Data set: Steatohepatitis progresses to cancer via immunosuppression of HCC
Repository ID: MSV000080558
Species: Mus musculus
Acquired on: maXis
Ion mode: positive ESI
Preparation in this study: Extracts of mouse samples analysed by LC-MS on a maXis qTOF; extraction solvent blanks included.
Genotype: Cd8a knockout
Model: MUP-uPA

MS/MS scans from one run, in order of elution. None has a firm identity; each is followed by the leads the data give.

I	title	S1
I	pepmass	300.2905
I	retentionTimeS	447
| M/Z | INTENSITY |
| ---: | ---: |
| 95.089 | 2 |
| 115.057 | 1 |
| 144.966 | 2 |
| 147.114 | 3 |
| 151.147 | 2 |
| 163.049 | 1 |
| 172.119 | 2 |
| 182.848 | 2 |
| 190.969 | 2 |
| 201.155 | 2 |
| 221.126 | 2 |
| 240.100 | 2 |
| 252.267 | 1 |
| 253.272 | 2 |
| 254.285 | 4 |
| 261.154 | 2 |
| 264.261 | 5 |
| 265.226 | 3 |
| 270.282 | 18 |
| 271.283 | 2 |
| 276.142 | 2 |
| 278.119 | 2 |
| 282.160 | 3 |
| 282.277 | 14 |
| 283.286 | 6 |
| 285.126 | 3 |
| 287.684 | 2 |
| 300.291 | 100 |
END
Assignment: The ion is C18H38NO2+.

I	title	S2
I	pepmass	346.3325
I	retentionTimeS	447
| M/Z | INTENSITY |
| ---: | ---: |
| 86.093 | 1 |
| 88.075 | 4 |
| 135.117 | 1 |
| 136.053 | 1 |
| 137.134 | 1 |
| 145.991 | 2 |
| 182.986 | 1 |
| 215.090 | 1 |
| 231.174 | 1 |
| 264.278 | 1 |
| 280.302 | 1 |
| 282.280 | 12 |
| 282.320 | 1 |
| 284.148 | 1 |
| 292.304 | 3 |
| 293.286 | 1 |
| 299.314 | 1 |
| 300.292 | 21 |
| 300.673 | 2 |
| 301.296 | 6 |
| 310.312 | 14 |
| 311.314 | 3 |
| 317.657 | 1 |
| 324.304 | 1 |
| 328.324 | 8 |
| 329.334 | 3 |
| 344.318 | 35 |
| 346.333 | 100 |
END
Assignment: Ion C20H44NO3+, likely [M+H]+ of C20H43NO3; structure open.
Peak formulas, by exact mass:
- m/z 346.333 precursor
- m/z 328.324 C20H42NO2+
- m/z 310.312 C20H40NO+
- m/z 300.292 C18H38NO2+
- m/z 293.286 C20H37O+
- m/z 282.280 C18H36NO+
- m/z 88.075 C4H10NO+

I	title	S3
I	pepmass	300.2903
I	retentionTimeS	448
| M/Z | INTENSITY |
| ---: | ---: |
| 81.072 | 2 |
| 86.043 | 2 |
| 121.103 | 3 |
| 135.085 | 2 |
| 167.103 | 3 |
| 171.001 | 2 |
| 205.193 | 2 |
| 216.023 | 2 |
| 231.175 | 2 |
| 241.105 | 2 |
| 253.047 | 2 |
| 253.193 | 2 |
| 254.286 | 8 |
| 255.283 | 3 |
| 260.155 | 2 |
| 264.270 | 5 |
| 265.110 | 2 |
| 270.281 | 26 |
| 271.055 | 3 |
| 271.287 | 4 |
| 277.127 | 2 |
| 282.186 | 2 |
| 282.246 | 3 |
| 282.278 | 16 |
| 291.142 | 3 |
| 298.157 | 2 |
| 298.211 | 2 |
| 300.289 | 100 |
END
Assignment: Ion C18H38NO2+, likely [M+H]+ of C18H37NO2; structure open.
Peak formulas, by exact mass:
- m/z 300.289 precursor
- m/z 282.278 C18H36NO+
- m/z 270.281 C17H36NO+
- m/z 264.270 C18H34N+
- m/z 254.286 C17H36N+
- m/z 205.193 C15H25+

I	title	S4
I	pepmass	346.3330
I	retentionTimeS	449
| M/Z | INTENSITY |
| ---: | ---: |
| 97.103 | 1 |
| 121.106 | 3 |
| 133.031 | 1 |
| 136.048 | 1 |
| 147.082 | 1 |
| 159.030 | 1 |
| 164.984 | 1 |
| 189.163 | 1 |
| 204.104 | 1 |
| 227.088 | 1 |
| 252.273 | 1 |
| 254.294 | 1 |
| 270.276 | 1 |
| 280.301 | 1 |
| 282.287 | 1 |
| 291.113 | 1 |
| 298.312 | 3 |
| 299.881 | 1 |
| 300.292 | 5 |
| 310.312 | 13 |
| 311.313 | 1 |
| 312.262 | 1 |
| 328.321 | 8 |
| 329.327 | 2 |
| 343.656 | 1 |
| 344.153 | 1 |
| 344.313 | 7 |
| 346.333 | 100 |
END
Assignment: Ion formula probably C20H44NO3+.
Peak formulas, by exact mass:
- m/z 346.333 precursor
- m/z 328.321 C20H42NO2+
- m/z 310.312 C20H40NO+
- m/z 300.292 C18H38NO2+
- m/z 298.312 C19H40NO+
- m/z 280.301 C19H38N+
- m/z 189.163 C14H21+
- m/z 97.103 C7H13+

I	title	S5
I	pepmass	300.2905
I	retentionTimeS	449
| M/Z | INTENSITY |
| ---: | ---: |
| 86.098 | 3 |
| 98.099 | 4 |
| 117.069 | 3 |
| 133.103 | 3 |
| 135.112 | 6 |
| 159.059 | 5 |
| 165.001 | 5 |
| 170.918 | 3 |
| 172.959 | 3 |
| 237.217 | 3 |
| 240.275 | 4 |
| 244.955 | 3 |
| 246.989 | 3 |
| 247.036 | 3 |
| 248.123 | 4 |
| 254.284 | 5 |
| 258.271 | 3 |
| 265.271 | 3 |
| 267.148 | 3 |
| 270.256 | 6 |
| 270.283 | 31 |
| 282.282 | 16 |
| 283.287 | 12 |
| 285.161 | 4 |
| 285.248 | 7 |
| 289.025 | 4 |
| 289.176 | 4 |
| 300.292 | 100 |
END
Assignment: The ion is C18H38NO2+.

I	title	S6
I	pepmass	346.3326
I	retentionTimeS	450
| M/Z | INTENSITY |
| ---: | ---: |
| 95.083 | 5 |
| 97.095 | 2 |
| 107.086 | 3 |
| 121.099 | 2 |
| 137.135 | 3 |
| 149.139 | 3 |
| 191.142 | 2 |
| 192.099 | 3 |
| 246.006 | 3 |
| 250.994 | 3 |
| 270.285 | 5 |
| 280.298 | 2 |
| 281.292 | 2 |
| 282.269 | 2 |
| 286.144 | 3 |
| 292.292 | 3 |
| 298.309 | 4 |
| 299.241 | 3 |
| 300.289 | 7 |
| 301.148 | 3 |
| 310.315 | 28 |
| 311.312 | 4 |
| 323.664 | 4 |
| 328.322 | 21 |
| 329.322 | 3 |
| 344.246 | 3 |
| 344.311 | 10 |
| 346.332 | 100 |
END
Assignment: Ion formula probably C20H44NO3+.

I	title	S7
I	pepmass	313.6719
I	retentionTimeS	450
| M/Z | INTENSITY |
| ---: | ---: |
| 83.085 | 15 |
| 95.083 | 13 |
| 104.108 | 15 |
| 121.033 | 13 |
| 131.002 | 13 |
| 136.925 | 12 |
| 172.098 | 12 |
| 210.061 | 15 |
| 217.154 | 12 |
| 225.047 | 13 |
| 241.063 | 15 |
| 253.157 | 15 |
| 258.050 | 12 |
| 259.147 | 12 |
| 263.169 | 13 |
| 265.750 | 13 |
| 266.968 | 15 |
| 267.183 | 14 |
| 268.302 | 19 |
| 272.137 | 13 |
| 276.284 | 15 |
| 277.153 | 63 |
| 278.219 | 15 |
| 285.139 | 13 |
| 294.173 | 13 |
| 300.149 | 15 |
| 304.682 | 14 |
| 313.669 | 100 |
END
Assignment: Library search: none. Formula: undetermined. Low-mass fragments fit 104.108 C5H14NO+, 83.085 C6H11+. Possible markers: 104.108 (choline).

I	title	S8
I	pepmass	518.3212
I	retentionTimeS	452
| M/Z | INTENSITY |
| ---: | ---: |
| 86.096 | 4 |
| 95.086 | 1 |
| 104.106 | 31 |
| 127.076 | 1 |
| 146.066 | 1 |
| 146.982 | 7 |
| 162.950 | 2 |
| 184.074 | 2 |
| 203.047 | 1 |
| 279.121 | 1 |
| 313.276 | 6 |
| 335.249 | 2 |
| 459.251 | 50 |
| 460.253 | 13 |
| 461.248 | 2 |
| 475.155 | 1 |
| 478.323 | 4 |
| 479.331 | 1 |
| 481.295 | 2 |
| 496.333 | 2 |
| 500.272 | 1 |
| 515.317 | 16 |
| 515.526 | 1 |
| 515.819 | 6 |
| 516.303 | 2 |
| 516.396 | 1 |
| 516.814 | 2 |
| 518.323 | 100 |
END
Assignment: Tentatively the lipid LPC 16:0 (C24H50NO7P, [M+Na]+).
Peak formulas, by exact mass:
- m/z 518.323 precursor
- m/z 459.251 C21H41NaO7P+
- m/z 146.982 C2H5NaO4P+
- m/z 104.106 C5H14NO+
- m/z 86.096 C5H12N+

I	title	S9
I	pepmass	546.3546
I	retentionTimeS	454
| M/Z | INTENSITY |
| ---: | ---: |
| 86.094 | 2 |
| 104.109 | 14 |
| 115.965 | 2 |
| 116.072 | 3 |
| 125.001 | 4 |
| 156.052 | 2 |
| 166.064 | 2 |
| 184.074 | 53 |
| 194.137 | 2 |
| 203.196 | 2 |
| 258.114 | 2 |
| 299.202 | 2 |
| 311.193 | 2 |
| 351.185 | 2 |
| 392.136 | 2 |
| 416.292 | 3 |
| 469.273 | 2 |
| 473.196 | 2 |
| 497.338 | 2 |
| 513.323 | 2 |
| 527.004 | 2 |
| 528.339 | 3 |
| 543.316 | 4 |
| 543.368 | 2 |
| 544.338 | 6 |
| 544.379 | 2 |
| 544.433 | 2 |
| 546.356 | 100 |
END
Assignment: Tentatively the lipid LPC 20:3 (C28H52NO7P, [M+H]+).
Peak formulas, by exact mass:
- m/z 546.356 precursor
- m/z 528.339 C28H51NO6P+
- m/z 416.292 C22H43NO4P+
- m/z 125.001 C2H6O4P+
- m/z 116.072 C5H10NO2+

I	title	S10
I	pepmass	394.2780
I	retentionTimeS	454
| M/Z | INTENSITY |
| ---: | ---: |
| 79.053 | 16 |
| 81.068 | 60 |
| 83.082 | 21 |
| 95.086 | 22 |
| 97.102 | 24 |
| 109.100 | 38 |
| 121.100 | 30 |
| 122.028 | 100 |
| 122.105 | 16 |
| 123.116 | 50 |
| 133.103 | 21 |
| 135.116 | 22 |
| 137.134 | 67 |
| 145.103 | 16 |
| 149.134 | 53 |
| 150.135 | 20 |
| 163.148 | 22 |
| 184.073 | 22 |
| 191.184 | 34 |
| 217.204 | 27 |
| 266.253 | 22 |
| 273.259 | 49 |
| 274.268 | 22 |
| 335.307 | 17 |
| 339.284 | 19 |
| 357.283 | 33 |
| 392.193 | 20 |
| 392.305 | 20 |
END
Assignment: Ion C23H40NO2S+, likely [M+H]+ of C23H39NO2S; structure open.
Possible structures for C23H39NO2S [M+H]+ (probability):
- S-geranylgeranyl-cysteine, CC(C)=CCCC(C)=CCCC(C)=CCCC(C)=CCSCC(N)C(=O)O: 48%
- CC(C)=CCCC(C)=CCC(C=C(C)CCC=C(C)C)SCC(N)C(=O)O: 3%
- not listed: 49%
Peak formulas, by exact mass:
- m/z 163.148 C12H19+
- m/z 145.103 C8H17S+
- m/z 137.134 C10H17+
- m/z 135.116 C10H15+
- m/z 133.103 C7H17S+
- m/z 123.116 C9H15+
- m/z 122.028 C3H8NO2S+
- m/z 121.100 C9H13+
- m/z 109.100 C8H13+
- m/z 97.102 C7H13+
- m/z 95.086 C7H11+
- m/z 81.068 C6H9+
- m/z 79.053 C6H7+

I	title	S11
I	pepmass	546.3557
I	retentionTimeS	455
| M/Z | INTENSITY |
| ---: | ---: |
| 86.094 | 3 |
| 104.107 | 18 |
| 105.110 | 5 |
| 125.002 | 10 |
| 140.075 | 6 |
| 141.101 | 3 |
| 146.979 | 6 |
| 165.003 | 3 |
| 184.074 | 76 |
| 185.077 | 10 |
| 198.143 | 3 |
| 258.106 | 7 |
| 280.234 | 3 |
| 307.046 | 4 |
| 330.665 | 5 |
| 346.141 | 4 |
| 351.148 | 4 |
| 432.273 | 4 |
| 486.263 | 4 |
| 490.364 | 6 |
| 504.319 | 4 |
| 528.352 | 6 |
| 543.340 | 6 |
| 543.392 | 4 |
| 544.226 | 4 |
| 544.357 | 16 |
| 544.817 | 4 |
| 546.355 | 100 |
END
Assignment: Likely the lipid LPC 20:3 (C28H52NO7P, [M+H]+).
Peak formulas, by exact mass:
- m/z 546.355 precursor
- m/z 490.364 C26H53NO5P+
- m/z 346.141 C15H25NO6P+
- m/z 104.107 C5H14NO+

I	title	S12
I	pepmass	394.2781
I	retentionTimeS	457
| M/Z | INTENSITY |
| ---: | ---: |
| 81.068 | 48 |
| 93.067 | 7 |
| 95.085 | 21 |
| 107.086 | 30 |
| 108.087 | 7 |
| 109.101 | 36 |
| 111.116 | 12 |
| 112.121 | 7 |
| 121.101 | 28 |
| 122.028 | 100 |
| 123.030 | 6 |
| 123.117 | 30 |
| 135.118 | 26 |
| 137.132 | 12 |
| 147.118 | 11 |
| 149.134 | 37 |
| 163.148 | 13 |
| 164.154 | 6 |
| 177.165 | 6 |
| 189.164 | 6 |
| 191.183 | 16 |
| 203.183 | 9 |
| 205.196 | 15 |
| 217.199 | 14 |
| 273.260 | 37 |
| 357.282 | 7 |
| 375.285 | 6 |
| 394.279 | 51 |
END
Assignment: [M+H]+ of C23H39NO2S; best candidate, uncertain: S-geranylgeranyl-cysteine, CC(C)=CCCC(C)=CCCC(C)=CCCC(C)=CCSCC(N)C(=O)O. Class: Prenol lipids.
Possible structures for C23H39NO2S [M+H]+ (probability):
- S-geranylgeranyl-cysteine, CC(C)=CCCC(C)=CCCC(C)=CCCC(C)=CCSCC(N)C(=O)O: 55%
- CC(C)=CCCC(C)=CCC(C=C(C)CCC=C(C)C)SCC(N)C(=O)O: 6%
- CC(C)=CCCC(C)=CCCC(C)=CCCC(C)=CCNC(CS)C(=O)O: 5%
- CC(C)=CCCC(C)=CCCC(C)=CCCC(C)=CCOC(=O)C(N)CS: 3%
- not listed: 31%
Peak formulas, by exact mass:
- m/z 394.279 precursor
- m/z 217.199 C13H29S+
- m/z 205.196 C15H25+
- m/z 203.183 C12H27S+
- m/z 189.164 C14H21+
- m/z 177.165 C13H21+
- m/z 163.148 C12H19+
- m/z 149.134 C11H17+
- m/z 137.132 C10H17+
- m/z 135.118 C10H15+
- m/z 123.117 C9H15+
- m/z 122.028 C3H8NO2S+
- m/z 121.101 C9H13+
- m/z 111.116 C8H15+
- m/z 109.101 C8H13+
- m/z 107.086 C8H11+
- m/z 95.085 C7H11+
- m/z 81.068 C6H9+

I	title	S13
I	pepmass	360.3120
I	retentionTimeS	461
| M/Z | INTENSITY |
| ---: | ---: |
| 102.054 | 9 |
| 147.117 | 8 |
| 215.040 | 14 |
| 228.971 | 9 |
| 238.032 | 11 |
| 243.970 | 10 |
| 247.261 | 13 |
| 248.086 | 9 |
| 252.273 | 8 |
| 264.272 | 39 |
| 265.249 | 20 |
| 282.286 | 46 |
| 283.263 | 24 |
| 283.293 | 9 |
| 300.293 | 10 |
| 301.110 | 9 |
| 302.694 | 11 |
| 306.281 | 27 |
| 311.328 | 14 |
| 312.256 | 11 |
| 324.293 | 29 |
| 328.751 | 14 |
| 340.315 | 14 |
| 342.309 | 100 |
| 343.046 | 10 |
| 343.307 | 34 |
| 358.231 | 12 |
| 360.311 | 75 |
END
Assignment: The ion is C20H42NO4+. This scan alone may not settle the call. Much of the strong signal is not assigned to this ion.

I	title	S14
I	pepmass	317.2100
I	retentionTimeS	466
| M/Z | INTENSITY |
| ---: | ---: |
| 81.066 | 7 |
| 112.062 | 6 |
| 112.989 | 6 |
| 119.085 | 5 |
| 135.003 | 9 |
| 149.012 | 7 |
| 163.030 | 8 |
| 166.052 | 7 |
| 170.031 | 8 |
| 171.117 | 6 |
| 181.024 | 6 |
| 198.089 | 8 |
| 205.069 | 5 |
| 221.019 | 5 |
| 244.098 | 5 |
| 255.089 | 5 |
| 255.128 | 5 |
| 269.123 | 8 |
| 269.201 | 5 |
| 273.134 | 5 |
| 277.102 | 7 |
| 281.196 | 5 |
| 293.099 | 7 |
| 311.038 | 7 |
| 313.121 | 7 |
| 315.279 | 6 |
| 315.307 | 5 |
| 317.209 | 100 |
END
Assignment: Ion formula probably C20H29O3+. This scan alone may not settle the call.

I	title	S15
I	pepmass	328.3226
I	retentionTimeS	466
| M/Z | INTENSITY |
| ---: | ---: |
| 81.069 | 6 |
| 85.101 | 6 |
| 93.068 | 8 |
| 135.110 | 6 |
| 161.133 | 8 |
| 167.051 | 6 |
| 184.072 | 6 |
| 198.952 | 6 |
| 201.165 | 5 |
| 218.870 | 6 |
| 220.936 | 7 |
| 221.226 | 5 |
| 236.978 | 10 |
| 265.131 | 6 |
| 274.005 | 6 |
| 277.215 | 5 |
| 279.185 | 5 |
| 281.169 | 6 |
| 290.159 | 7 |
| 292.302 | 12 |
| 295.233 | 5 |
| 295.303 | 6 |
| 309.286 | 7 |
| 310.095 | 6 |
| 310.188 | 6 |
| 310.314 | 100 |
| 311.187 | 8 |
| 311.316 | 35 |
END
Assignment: Ion formula probably C20H42NO2+.

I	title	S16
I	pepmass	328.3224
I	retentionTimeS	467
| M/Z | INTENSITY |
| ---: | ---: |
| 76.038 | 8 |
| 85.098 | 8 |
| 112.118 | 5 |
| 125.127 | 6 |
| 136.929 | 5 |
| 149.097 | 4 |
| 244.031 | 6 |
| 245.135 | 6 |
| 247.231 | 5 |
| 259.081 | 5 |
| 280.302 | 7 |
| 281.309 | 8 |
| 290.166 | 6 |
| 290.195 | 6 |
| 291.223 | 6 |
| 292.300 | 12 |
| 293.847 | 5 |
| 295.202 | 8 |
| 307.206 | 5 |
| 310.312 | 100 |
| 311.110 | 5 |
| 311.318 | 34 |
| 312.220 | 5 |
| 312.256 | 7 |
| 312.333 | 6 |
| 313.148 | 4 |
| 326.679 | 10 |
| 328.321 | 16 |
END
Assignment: Ion C20H42NO2+, likely [M+H]+ of C20H41NO2; structure open.
Possible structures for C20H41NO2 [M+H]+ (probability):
- N,N-Dimethylsphingosine, CCCCCCCCCCCCCC=CC(O)C(CO)N(C)C: 14%
- 6-(tetradecylamino)hexanoic acid, CCCCCCCCCCCCCCNCCCCCC(=O)O: 5%
- NAE 18:0, CCCCCCCCCCCCCCCCCC(=O)NCCO: 3%
- not listed: 78%
Peak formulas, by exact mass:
- m/z 328.321 precursor
- m/z 310.312 C20H40NO+
- m/z 292.300 C20H38N+
- m/z 280.302 C19H38N+

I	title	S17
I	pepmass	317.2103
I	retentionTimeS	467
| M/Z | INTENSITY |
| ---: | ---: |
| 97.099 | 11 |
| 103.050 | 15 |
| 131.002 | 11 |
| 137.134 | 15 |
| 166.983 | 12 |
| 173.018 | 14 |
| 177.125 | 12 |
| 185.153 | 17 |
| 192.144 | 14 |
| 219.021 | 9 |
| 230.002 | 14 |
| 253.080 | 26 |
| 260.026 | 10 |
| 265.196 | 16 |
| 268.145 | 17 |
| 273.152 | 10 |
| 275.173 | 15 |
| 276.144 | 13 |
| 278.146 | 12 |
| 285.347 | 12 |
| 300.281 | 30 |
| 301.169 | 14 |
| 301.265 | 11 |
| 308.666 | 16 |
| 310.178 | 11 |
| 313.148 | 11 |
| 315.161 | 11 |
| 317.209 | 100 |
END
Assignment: Ion formula probably C20H29O3+. This scan alone may not settle the call. Much of the strong signal is not assigned to this ion.

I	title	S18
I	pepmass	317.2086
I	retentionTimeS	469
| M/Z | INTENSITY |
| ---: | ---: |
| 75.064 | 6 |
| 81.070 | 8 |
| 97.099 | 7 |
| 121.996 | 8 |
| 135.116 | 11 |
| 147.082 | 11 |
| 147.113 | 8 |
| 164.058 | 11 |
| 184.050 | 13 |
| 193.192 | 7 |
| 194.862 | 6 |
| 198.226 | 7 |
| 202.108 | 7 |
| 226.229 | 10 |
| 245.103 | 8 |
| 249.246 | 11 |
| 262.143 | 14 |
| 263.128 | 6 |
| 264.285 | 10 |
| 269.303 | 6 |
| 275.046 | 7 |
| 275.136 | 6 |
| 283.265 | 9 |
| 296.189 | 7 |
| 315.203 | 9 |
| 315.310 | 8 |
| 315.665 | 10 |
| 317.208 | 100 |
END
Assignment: Ion formula probably C20H29O3+. This scan alone may not settle the call.

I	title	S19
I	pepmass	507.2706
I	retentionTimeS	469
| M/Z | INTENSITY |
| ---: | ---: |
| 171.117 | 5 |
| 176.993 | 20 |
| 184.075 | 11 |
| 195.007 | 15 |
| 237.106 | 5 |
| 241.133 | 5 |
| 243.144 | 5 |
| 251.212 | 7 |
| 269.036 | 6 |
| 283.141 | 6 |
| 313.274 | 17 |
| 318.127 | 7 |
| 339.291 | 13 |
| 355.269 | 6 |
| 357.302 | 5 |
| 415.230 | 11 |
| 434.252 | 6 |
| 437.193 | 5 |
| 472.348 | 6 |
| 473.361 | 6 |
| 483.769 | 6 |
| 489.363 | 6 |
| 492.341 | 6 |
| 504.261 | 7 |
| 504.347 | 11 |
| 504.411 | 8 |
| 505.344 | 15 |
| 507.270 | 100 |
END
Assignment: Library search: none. Formula: undetermined. Low-mass fragments fit 171.117 C13H15+.
